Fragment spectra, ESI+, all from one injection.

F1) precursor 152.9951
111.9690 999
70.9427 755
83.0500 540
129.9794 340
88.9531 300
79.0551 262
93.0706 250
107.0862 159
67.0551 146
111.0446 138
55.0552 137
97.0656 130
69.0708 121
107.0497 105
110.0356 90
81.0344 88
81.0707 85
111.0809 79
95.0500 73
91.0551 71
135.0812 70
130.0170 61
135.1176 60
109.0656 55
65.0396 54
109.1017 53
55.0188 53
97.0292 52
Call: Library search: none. Formula: undetermined. Low-mass fragments fit 55.0188 C3H3O+. Eluted at 450 s.

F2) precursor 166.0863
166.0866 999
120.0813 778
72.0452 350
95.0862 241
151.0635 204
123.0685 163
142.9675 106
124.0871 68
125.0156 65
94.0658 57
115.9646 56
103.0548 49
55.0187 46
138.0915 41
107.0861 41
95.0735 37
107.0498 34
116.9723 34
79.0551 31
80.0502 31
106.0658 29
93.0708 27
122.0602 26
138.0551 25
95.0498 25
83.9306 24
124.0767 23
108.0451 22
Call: Ion C9H12NO2+, likely [M+H]+ of C9H11NO2; structure open. (p = 0.87). Eluted at 157 s.
Fragment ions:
166.0866 precursor
151.0635 C8H9NO2+•
138.0915 C8H12NO+ (CO lost)
123.0685 C7H9NO+•
120.0813 C8H10N+ (CH2O2 lost)
107.0861 C8H11+ (CHNO2 lost)
107.0498 C7H7O+ (C2H5NO lost)
103.0548 C8H7+ (CH5NO2 lost)
95.0862 C7H11+ (C2HNO2 lost)
94.0658 C6H8N+ (C3H4O2 lost)
79.0551 C6H7+ (C3H5NO2 lost)
72.0452 C3H6NO+ (C6H6O lost)
55.0187 C3H3O+
Structure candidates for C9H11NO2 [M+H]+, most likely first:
Phenylalanine, NC(Cc1ccccc1)C(=O)O: 20%
something else: 80%

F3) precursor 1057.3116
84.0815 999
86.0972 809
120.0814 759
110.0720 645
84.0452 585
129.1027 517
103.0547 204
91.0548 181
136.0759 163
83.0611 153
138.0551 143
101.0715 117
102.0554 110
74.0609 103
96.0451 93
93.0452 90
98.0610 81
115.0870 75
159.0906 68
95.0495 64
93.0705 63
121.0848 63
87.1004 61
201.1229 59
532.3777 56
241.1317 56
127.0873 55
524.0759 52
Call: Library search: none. Formula: undetermined. Low-mass fragments fit 127.0873 C6H11N2O+, 120.0814 C8H10N+, 115.0870 C5H11N2O+, 110.0720 C5H8N3+, 103.0547 C8H7+, 102.0554 C4H8NO2+, 101.0715 C4H9N2O+, 98.0610 C5H8NO+, 96.0451 C5H6NO+, 95.0495 C6H7O+, 93.0705 C7H9+, 93.0452 C5H5N2+, 91.0548 C7H7+, 86.0972 C5H12N+, 84.0815 C5H10N+, 84.0452 C4H6NO+, 83.0611 C4H7N2+, 74.0609 C3H8NO+. Often a marker: 120.0814 (phenylalanine immonium), 110.0720 (histidine immonium), 91.0548 (benzyl or tropylium); isomers are possible. Eluted at 358 s.

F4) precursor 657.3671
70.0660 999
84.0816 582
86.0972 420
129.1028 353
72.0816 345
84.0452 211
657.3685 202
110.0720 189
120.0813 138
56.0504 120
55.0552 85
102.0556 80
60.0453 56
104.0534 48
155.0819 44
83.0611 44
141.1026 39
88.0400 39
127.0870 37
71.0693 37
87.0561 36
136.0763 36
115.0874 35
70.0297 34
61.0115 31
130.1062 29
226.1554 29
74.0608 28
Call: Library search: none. Formula: undetermined. Low-mass fragments fit 129.1028 C6H13N2O+, 120.0813 C8H10N+, 110.0720 C5H8N3+, 102.0556 C4H8NO2+, 86.0972 C5H12N+, 84.0816 C5H10N+, 84.0452 C4H6NO+, 72.0816 C4H10N+, 70.0660 C4H8N+, 60.0453 C2H6NO+, 56.0504 C3H6N+, 55.0552 C4H7+. Often a marker: 110.0720 (histidine immonium), 86.0972 (leucine or isoleucine immonium), 84.0816 (lysine or pipecolate immonium); isomers are possible. Eluted at 141 s.

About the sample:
Species: Mus musculus
Mass spectrometer: Q Exactive Plus
Sample: extract: methanol-water then dichloromethane-methanol; method: C8 reverse phase, positive polarity, ddMS2, Q Exactive Plus; treatment: uninfected control; material: lung tissue; health: healthy; latitude and longitude as deposited: 35.19 N, 97.44 W
Dataset: Influenza Lung Plasma Pos ddMS2 05082020
MassIVE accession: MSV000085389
